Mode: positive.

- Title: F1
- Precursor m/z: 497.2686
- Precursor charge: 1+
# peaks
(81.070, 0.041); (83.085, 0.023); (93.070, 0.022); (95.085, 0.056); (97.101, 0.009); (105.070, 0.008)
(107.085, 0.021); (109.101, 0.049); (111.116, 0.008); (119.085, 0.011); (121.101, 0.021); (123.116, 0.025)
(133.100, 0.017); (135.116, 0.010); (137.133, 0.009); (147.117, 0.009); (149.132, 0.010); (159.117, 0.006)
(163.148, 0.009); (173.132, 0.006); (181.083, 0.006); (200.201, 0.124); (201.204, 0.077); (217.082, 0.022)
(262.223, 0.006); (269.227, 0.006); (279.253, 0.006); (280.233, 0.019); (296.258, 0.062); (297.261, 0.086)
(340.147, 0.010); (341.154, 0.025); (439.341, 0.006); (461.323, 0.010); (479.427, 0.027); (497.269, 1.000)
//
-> Fragments with one fitting formula: 163.148 C12H19+, 149.132 C11H17+, 147.117 C11H15+, 137.133 C10H17+, 135.116 C10H15+, 133.100 C10H13+, 119.085 C9H11+, 111.116 C8H15+, 109.101 C8H13+, 107.085 C8H11+, 105.070 C8H9+, 97.101 C7H13+, 95.085 C7H11+, 93.070 C7H9+, 83.085 C6H11+, 81.070 C6H9+. Elutes at 396 s.

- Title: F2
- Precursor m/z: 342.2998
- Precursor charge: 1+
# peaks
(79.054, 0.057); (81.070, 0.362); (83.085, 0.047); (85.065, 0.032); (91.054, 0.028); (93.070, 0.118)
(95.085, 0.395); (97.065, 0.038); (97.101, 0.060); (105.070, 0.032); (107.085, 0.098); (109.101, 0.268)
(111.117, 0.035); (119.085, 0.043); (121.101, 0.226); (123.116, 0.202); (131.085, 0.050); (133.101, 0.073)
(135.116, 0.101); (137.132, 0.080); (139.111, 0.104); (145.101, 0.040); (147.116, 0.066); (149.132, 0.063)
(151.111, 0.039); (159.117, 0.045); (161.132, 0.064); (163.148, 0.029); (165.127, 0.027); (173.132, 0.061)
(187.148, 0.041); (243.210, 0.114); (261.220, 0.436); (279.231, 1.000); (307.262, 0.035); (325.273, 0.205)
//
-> A weak lead: FA 18:2;O ethyl ester, C20H36O3, [M+NH4]+. (p = 0.68). Elutes at 390 s.
Peak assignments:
  325.273 C20H37O3+
  279.231 C18H31O2+
  261.220 C18H29O+
  243.210 C18H27+
  187.148 C14H19+
  173.132 C13H17+
  161.132 C12H17+
  159.117 C12H15+
  149.132 C11H17+
  147.116 C11H15+
  145.101 C11H13+
  139.111 C9H15O+
  137.132 C10H17+
  135.116 C10H15+
  133.101 C10H13+
  131.085 C10H11+
  119.085 C9H11+
  109.101 C8H13+
  107.085 C8H11+
  97.101 C7H13+
  95.085 C7H11+
  93.070 C7H9+
  83.085 C6H11+
  81.070 C6H9+
  79.054 C6H7+

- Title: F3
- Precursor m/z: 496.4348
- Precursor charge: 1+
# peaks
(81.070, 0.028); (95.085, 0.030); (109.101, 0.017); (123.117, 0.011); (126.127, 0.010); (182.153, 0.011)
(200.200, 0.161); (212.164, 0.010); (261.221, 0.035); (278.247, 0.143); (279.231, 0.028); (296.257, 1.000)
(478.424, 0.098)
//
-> A weak lead: Cer 30:2;O3, C30H57NO4, [M+H]+. (p = 0.58). Elutes at 392 s.
Peak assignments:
  478.424 C30H56NO3+
  296.257 C18H34NO2+
  278.247 C18H32NO+
  200.200 C12H26NO+

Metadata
Source: Homo sapiens
Acquired on: Q Exactive
Extract: methanol-water (1:1)
Clinical group: no disease reported
Method: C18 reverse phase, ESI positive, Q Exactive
Material: tooth powder
Data set: phase2 1000 teeth
Keywords: Teeth, Stains
